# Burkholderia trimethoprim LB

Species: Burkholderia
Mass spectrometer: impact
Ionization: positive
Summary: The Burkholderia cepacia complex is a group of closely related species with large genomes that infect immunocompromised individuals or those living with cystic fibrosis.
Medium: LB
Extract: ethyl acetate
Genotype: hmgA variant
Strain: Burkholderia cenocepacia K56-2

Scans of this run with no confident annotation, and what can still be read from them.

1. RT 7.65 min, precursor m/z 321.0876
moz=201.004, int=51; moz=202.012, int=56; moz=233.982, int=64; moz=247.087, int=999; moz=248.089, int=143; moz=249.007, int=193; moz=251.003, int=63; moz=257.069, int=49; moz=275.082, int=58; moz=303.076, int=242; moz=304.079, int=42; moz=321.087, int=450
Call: Losses from the precursor: H2O to 303.076, C2H2O3 to 247.087.

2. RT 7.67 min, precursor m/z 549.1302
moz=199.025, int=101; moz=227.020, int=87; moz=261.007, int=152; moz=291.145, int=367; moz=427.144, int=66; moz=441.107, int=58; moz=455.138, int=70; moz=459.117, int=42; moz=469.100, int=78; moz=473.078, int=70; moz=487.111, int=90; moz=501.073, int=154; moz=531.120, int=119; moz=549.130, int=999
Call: Losses from the precursor: H2O to 531.120.

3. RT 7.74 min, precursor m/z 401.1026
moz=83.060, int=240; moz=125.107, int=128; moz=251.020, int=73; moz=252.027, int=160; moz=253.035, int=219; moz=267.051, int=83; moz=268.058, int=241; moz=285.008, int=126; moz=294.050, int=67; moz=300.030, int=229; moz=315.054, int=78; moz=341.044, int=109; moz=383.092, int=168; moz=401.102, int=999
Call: Likely metal adduct ion.

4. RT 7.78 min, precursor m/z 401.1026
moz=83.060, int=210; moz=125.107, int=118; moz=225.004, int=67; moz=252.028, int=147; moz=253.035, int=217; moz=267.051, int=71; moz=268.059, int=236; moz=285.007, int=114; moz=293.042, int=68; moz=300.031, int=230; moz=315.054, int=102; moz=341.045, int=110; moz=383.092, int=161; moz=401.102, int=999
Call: Likely metal adduct ion.

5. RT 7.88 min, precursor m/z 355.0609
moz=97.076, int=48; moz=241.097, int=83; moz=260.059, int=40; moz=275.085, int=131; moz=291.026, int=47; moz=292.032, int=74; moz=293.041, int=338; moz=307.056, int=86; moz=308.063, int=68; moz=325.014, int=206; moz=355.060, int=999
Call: Ion C15H19N2O2S3+, likely [M+H]+ of C15H18N2O2S3; structure open.
Peak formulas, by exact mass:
- 97.076 C5H9N2+
- 275.085 C14H15N2O2S+ loss of CH4S2
- 291.026 C13H11N2O2S2+ loss of C2H8S
- 292.032 C13H12N2O2S2+•
- 293.041 C13H13N2O2S2+ loss of C2H6S
- 307.056 C14H15N2O2S2+ loss of CH4S
- 355.060 C15H19N2O2S3+ precursor

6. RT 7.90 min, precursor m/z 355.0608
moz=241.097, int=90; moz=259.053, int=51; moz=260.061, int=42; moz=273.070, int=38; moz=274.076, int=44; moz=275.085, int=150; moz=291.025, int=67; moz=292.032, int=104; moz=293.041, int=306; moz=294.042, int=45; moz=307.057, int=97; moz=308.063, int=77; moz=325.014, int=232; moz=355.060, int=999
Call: Ion C15H19N2O2S3+, likely [M+H]+ of C15H18N2O2S3; structure open.
Peak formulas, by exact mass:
- 259.053 C13H11N2O2S+ loss of C2H8S2
- 260.061 C13H12N2O2S+•
- 273.070 C14H13N2O2S+ loss of CH6S2
- 274.076 C14H14N2O2S+•
- 275.085 C14H15N2O2S+ loss of CH4S2
- 291.025 C13H11N2O2S2+ loss of C2H8S
- 292.032 C13H12N2O2S2+•
- 293.041 C13H13N2O2S2+ loss of C2H6S
- 307.057 C14H15N2O2S2+ loss of CH4S
- 308.063 C14H16N2O2S2+•
- 325.014 C13H13N2O2S3+ loss of C2H6
- 355.060 C15H19N2O2S3+ precursor

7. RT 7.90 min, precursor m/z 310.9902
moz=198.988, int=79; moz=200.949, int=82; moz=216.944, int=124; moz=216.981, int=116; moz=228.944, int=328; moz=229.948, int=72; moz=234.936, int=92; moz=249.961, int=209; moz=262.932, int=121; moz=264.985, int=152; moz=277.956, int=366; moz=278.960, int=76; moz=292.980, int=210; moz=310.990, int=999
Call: Likely inorganic or metal-containing ion.

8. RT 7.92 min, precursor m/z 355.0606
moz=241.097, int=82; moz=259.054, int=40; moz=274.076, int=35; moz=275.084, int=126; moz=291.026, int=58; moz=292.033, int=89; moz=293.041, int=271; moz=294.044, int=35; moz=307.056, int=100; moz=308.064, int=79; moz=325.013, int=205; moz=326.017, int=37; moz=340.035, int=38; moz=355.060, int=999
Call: Ion C15H19N2O2S3+, likely [M+H]+ of C15H18N2O2S3; structure open.
Peak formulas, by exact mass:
- 259.054 C13H11N2O2S+ loss of C2H8S2
- 274.076 C14H14N2O2S+•
- 275.084 C14H15N2O2S+ loss of CH4S2
- 291.026 C13H11N2O2S2+ loss of C2H8S
- 292.033 C13H12N2O2S2+•
- 293.041 C13H13N2O2S2+ loss of C2H6S
- 307.056 C14H15N2O2S2+ loss of CH4S
- 308.064 C14H16N2O2S2+•
- 325.013 C13H13N2O2S3+ loss of C2H6
- 340.035 C14H16N2O2S3+•
- 355.060 C15H19N2O2S3+ precursor

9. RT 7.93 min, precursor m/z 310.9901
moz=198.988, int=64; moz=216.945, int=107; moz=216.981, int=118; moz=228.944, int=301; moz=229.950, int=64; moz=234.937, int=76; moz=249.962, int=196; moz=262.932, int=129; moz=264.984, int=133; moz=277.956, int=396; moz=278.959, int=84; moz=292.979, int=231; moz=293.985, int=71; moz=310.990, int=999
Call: Likely inorganic or metal-containing ion.

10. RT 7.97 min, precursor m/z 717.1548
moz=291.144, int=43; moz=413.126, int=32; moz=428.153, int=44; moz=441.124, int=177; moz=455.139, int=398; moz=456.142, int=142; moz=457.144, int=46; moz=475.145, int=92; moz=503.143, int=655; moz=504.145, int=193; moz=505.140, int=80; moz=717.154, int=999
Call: Ranked ion formulas (unconfirmed): C29H34ClN2O17+ (100% of fragment height).

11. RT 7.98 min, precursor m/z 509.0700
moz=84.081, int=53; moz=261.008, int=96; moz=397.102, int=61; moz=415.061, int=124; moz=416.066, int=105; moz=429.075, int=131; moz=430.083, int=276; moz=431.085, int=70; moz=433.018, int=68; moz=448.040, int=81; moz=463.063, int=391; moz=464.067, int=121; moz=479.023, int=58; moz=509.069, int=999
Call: Losses from the precursor: CH2O2 to 463.063. By mass alone: 84.081 C5H10N+.

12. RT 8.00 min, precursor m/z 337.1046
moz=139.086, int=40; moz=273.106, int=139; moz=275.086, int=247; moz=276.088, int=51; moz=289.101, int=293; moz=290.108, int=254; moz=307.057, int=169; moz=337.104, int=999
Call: Losses from the precursor: CH4S to 289.101. Ranked ion formulas (unconfirmed): C16H21N2O2S2+ (100% of fragment height). Top candidate: [M+H]+ of C16H20N2O2S2. Assuming C16H21N2O2S2+: main product ions: 307.057 C14H15N2O2S2+, 289.101 C15H17N2O2S+, 275.086 C14H15N2O2S+, 273.106 C15H17N2OS+, 139.086 C7H11N2O+.

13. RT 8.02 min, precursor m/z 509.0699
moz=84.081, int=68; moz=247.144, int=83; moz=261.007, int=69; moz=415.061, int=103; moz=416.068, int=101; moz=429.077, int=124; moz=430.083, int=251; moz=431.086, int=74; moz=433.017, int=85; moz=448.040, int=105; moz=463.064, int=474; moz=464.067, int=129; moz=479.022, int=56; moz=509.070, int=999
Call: Losses from the precursor: CH2O2 to 463.064. By mass alone: 84.081 C5H10N+.

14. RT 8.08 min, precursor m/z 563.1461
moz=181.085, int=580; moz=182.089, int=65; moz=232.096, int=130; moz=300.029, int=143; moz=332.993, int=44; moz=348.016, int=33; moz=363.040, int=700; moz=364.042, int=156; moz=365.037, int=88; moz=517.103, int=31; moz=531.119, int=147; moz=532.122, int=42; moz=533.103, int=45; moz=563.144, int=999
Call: Losses from the precursor: CH4O to 531.119.

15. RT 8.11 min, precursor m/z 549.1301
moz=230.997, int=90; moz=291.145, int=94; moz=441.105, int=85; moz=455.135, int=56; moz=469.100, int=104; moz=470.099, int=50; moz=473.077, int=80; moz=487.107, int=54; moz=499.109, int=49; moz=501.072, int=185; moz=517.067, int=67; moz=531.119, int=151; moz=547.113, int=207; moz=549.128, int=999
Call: Losses from the precursor: H2O to 531.119. Ranked ion formulas (unconfirmed): C23H25N4O10S+ (88% of fragment height).

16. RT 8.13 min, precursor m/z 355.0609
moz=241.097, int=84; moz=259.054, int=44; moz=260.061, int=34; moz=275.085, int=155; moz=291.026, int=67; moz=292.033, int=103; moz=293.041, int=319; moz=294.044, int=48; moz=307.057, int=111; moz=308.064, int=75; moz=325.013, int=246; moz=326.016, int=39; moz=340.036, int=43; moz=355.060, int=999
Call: Ion C15H19N2O2S3+, likely [M+H]+ of C15H18N2O2S3; structure open.
Peak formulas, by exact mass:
- 259.054 C13H11N2O2S+ loss of C2H8S2
- 260.061 C13H12N2O2S+•
- 275.085 C14H15N2O2S+ loss of CH4S2
- 291.026 C13H11N2O2S2+ loss of C2H8S
- 292.033 C13H12N2O2S2+•
- 293.041 C13H13N2O2S2+ loss of C2H6S
- 307.057 C14H15N2O2S2+ loss of CH4S
- 308.064 C14H16N2O2S2+•
- 325.013 C13H13N2O2S3+ loss of C2H6
- 340.036 C14H16N2O2S3+•
- 355.060 C15H19N2O2S3+ precursor

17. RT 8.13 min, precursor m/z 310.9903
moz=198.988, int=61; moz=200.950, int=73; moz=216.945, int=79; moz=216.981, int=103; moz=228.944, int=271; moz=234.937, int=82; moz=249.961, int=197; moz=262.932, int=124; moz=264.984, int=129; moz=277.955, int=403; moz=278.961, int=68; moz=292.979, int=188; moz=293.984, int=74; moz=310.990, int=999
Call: Likely inorganic or metal-containing ion.

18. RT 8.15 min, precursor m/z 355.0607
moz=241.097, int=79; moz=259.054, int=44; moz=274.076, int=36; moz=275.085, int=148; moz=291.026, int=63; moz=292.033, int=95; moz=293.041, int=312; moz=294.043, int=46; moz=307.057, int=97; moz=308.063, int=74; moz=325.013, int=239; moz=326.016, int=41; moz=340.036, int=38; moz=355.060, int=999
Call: Ion C15H19N2O2S3+, likely [M+H]+ of C15H18N2O2S3; structure open.
Peak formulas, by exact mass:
- 259.054 C13H11N2O2S+ loss of C2H8S2
- 274.076 C14H14N2O2S+•
- 275.085 C14H15N2O2S+ loss of CH4S2
- 291.026 C13H11N2O2S2+ loss of C2H8S
- 292.033 C13H12N2O2S2+•
- 293.041 C13H13N2O2S2+ loss of C2H6S
- 307.057 C14H15N2O2S2+ loss of CH4S
- 308.063 C14H16N2O2S2+•
- 325.013 C13H13N2O2S3+ loss of C2H6
- 340.036 C14H16N2O2S3+•

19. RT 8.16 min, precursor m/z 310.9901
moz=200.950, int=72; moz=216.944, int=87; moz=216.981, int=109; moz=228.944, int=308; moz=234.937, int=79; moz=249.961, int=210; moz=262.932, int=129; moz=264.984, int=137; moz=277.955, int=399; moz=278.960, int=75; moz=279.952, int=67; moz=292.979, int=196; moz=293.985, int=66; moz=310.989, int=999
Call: Likely inorganic or metal-containing ion.

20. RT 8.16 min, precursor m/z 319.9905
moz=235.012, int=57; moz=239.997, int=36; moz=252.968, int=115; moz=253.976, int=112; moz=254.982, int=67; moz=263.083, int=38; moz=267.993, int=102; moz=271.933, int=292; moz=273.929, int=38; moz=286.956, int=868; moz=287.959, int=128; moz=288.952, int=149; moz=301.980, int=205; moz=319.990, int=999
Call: Likely inorganic or metal-containing ion.

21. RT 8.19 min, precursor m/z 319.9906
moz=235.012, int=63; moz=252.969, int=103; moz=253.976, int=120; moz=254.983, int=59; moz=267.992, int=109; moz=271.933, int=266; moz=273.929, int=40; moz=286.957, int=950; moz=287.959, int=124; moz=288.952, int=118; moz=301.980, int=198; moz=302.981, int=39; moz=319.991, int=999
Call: Likely inorganic or metal-containing ion.

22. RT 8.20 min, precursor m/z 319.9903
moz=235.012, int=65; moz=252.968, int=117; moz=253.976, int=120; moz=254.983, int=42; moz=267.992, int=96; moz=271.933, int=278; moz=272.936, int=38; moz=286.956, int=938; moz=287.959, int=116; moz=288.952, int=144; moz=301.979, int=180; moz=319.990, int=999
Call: Likely inorganic or metal-containing ion.

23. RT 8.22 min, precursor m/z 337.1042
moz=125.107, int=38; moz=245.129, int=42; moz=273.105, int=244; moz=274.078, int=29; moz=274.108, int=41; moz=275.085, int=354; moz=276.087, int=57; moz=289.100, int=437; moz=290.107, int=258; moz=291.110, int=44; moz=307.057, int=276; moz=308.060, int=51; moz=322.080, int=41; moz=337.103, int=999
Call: Losses from the precursor: CH4S to 289.100. Ranked ion formulas (unconfirmed): C16H21N2O2S2+ (81% of fragment height). Top candidate: [M+H]+ of C16H20N2O2S2. Assuming C16H21N2O2S2+: peaks explained: 307.057 C14H15N2O2S2+, 289.100 C15H17N2O2S+, 275.085 C14H15N2O2S+, 273.105 C15H17N2OS+, 245.129 C14H17N2O2+, 125.107 C7H13N2+.

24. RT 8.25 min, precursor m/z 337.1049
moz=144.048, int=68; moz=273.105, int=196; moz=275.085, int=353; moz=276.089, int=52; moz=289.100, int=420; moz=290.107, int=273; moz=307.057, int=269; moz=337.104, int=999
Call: Losses from the precursor: CH4S to 289.100. Ranked ion formulas (unconfirmed): C16H21N2O2S2+ (93% of fragment height).

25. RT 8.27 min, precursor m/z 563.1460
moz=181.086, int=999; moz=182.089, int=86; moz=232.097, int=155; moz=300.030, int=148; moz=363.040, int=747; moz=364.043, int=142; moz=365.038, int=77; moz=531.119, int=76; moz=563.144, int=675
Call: Not annotated.

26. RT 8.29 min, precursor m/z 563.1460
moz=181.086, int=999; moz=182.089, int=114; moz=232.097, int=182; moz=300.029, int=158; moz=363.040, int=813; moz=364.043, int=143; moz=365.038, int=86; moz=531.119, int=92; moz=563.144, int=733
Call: Not annotated.

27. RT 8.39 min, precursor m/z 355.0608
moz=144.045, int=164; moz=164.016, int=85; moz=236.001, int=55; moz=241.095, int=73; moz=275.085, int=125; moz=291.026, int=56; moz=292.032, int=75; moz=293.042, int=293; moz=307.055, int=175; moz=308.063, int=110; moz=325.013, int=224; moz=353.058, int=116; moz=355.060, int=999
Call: Tentative composition C15H19N2O2S3+.
Peak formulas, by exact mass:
- 144.045 C9H6NO+
- 164.016 C8H6NOS+ loss of C7H13NOS2
- 241.095 C12H19NS2+•
- 275.085 C14H15N2O2S+ loss of CH4S2
- 291.026 C13H11N2O2S2+ loss of C2H8S
- 292.032 C13H12N2O2S2+•
- 293.042 C13H13N2O2S2+ loss of C2H6S
- 308.063 C14H16N2O2S2+•
- 325.013 C13H13N2O2S3+ loss of C2H6

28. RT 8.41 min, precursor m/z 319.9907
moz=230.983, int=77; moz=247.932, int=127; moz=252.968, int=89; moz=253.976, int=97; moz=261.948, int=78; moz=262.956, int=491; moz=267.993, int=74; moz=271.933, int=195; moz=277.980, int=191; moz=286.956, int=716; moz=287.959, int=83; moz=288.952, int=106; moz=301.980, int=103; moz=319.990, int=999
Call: Likely inorganic or metal-containing ion.

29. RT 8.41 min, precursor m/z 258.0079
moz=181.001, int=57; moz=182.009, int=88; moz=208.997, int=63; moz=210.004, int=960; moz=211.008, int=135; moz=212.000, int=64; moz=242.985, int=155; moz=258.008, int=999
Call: Tentative composition C10H12NOS3+.
Peak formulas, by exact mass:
- 182.009 C8H8NS2+ loss of C2H4OS
- 210.004 C9H8NOS2+ loss of CH4S
- 242.985 C9H9NOS3+•
- 258.008 C10H12NOS3+ precursor
Candidates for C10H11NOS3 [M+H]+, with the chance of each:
- CSc1cc(O)c(SC)c2sc(C)nc12 (in silico): 0.13
- none of these: 0.87
